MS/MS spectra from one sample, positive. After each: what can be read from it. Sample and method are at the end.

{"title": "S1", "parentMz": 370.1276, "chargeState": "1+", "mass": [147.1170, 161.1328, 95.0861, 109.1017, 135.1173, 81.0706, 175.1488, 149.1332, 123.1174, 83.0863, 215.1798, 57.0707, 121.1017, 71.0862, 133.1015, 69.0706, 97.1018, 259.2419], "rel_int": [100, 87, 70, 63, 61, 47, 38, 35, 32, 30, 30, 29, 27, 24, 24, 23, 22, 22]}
Formula candidates: C20H20NO6+, score 0.86. Top candidate: [M+H]+ of C20H19NO6. Assuming C20H20NO6+: fragments: 147.1170 C11H15+, 135.1173 C10H15+, 133.1015 C10H13+, 121.1017 C9H13+, 109.1017 C8H13+, 97.1018 C7H13+, 95.0861 C7H11+, 83.0863 C6H11+, 81.0706 C6H9+, 71.0862 C5H11+, 69.0706 C5H9+, 57.0707 C4H9+. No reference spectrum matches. Observed at 11.9 min.

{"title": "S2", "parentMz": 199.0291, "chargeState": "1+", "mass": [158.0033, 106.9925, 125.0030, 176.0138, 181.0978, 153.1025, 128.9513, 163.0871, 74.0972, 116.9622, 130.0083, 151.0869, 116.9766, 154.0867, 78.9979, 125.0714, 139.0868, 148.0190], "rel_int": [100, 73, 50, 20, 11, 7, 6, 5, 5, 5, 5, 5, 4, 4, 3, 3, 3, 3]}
No formula scored well. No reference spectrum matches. Observed at 11.9 min.

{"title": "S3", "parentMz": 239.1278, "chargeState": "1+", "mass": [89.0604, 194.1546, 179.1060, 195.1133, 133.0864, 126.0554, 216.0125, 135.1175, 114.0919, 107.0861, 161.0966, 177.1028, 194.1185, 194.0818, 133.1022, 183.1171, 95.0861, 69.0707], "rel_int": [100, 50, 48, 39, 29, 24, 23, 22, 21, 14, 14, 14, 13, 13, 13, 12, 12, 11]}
Ion formula probably C13H19O4+. Observed at 11.9 min.

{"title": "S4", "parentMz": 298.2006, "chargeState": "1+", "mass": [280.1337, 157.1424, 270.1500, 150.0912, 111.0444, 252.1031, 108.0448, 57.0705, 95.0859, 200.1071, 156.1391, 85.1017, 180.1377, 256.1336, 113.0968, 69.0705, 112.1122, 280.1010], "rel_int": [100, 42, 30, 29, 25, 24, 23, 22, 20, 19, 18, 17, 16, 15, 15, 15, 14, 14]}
Ion formula probably C16H28NO4+. A better scan would help confirm this. Observed at 11.9 min.

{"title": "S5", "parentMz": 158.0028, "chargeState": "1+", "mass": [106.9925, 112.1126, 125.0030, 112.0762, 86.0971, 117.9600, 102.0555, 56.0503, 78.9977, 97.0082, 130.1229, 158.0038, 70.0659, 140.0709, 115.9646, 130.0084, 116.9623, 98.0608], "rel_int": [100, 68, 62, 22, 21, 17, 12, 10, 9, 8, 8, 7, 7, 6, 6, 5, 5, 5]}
No formula scored well. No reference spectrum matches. Observed at 11.9 min.

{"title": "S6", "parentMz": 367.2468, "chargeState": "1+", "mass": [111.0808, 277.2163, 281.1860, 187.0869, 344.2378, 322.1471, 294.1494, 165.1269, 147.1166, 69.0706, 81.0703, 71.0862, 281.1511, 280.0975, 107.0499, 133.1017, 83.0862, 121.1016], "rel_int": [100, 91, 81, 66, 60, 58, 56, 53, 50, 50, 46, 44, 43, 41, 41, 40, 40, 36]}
Ion formula probably C21H35O5+. A better scan would help confirm this. Observed at 11.9 min.

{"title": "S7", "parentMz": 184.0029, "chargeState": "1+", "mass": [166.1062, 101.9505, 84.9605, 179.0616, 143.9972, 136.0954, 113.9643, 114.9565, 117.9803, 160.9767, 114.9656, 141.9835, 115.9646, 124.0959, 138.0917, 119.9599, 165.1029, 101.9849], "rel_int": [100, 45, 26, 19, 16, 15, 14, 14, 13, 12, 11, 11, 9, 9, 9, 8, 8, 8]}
No formula scored well. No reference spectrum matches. Observed at 11.9 min.

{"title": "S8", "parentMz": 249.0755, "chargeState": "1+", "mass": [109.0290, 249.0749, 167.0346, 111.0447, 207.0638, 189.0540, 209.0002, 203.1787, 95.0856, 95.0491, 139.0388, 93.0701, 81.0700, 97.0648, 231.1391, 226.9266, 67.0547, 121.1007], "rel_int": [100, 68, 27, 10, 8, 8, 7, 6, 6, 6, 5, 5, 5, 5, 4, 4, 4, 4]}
Formula candidates: C13H13O5+, score 0.87. Top candidate: [M+H]+ of C13H12O5. Assuming C13H13O5+: fragments: 167.0346 C8H7O4+, 139.0388 C7H7O3+, 111.0447 C6H7O2+, 109.0290 C6H5O2+, 97.0648 C6H9O+, 95.0491 C6H7O+, 93.0701 C7H9+, 81.0700 C6H9+, 67.0547 C5H7+. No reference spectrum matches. Observed at 11.9 min.

{"title": "S9", "parentMz": 313.2733, "chargeState": "1+", "mass": [313.2740, 57.0707, 71.0863, 85.1020, 95.0862, 83.0863, 109.1018, 81.0707, 57.0343, 69.0706, 109.0290, 97.1017, 112.1131, 181.1350, 200.1658, 67.0551, 257.2473, 123.1171], "rel_int": [100, 76, 62, 40, 36, 27, 22, 21, 19, 18, 13, 13, 12, 11, 11, 10, 10, 8], "assignment": ["C19H37O3+ precursor", "C4H9+", "C5H11+", "C6H13+", "C7H11+", "C6H11+", "C8H13+", "C6H9+", "C3H5O+", "C5H9+", "", "C7H13+", "", "", "", "C5H7+", "", "C9H15+ (C10H22O3 lost)"]}
Likely the lipid MG 16:0 (C19H38O4, [M+H-H2O]+). (p = 0.82). Observed at 12.0 min.

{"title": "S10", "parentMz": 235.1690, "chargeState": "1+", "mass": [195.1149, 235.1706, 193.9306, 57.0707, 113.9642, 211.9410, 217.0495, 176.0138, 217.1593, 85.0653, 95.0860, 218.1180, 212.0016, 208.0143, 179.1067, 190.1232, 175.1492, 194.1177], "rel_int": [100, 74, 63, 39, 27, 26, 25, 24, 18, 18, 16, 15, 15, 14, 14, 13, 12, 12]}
Composition C15H23O2+; not identified further. Some main peaks are unassigned, so the spectrum may be mixed. Observed at 12.0 min.

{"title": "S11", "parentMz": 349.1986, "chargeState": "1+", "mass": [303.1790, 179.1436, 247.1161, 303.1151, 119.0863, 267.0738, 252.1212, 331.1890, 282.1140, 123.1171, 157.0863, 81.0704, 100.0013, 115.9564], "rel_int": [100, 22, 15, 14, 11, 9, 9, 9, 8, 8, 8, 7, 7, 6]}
Small ions: 157.0863 C8H13O3+, 123.1171 C9H15+, 119.0863 C9H11+, 81.0704 C6H9+. No formula scored well. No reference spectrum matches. Observed at 12.0 min.

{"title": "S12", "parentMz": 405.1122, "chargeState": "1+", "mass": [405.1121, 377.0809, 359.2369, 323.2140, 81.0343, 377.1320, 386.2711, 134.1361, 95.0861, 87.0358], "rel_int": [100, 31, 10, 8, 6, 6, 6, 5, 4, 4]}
Small ions: 95.0861 C7H11+, 81.0343 C5H5O+. No formula scored well. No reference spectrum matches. Observed at 12.0 min.

{"title": "S13", "parentMz": 271.1435, "chargeState": "1+", "mass": [271.1447, 216.1027, 240.2328, 222.0764, 193.0981, 211.0755, 151.0869, 253.0864, 230.1181, 187.0760, 256.1215, 112.1124, 239.0713, 243.1019, 244.1702, 81.0704, 183.0815, 133.1013], "rel_int": [100, 26, 17, 15, 7, 7, 7, 6, 6, 5, 5, 5, 5, 5, 4, 4, 4, 3], "assignment": ["C16H19N2O2+ precursor", "C13H14NO2+ (C3H5N lost)", "", "", "C10H13N2O2+ (C6H6 lost)", "C14H11O2+ (C2H8N2 lost)", "C8H11N2O+ (C8H8O lost)", "", "C14H16NO2+ (C2H3N lost)", "C12H11O2+ (C4H8N2 lost)", "C15H16N2O2+•", "C7H14N+ (C9H5NO2 lost)", "", "", "", "C6H9+ (C10H10N2O2 lost)", "C13H11O+ (C3H8N2O lost)", "C10H13+ (C6H6N2O2 lost)"]}
Ion formula probably C16H19N2O2+. This ion alone may not settle the call. (p = 0.80). Observed at 12.0 min.

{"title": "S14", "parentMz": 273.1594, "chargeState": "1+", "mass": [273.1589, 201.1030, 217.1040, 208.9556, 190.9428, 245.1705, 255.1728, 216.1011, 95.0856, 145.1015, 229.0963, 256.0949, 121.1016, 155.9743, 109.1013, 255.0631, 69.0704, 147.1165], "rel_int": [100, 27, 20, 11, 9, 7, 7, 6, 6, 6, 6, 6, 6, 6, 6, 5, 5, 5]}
Small ions: 145.1015 C11H13+, 121.1016 C9H13+, 109.1013 C8H13+, 95.0856 C7H11+, 69.0704 C5H9+. No formula scored well. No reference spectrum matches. Observed at 12.0 min.

{"title": "S15", "parentMz": 229.0857, "chargeState": "1+", "mass": [183.0810, 211.0760, 151.0870, 95.0134, 193.0976, 155.0858, 81.0342, 201.0551, 211.1086, 229.0880, 165.1027, 165.0704, 70.0658, 139.0870, 141.0700, 173.0599, 181.0977, 153.0701], "rel_int": [100, 74, 45, 43, 33, 31, 29, 26, 13, 10, 7, 7, 6, 6, 5, 5, 5, 4], "assignment": ["C13H11O+ (CH2O2 lost)", "C14H11O2+ (H2O lost)", "", "C5H3O2+ (C9H10O lost)", "", "C12H11+ (C2H2O3 lost)", "C5H5O+ (C9H8O2 lost)", "C12H9O3+ (C2H4 lost)", "", "C14H13O3+ precursor", "", "C13H9+ (CH2O2 + H2O lost)", "", "", "C11H9+ (C3H4O3 lost)", "C11H9O2+ (C3H4O lost)", "", "C12H9+ (C2H4O3 lost)"]}
Ion formula probably C14H13O3+. (p = 0.88). Observed at 12.0 min.

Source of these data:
Source given for the study: cereal vinegar sediment (food)
Acquired on: Q Exactive HF-X
Study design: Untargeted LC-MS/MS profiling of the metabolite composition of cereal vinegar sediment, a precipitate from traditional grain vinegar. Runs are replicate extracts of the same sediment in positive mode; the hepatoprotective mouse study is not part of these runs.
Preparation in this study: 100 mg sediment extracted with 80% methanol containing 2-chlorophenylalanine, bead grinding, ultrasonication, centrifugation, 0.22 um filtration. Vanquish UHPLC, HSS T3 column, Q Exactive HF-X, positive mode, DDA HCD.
Sample metadata: extract: 80% methanol; material: cereal vinegar sediment; method: positive mode, HSS T3, Q Exactive HF-X
Project: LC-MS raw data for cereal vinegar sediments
Tags: cereal vinegar sediment, LC-MS
Repository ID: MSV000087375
